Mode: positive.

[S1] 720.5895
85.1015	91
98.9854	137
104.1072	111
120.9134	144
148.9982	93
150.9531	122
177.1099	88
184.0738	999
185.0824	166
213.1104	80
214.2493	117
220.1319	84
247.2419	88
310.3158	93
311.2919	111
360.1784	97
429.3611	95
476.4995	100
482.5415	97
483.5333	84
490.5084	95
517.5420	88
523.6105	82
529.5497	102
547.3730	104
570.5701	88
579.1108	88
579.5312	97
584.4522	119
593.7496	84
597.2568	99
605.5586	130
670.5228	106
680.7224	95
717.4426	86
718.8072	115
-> Tentatively the lipid PC O-32:0 (C40H83NO7P, [M]+). tR 10.6 min.

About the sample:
Organism or sample type: Homo sapiens
MS platform: maXis
Sample metadata: material: cystic fibrosis sputum
Data set: Microbial Demo Data ASM 2017
Tags: P. aeruginosa
MassIVE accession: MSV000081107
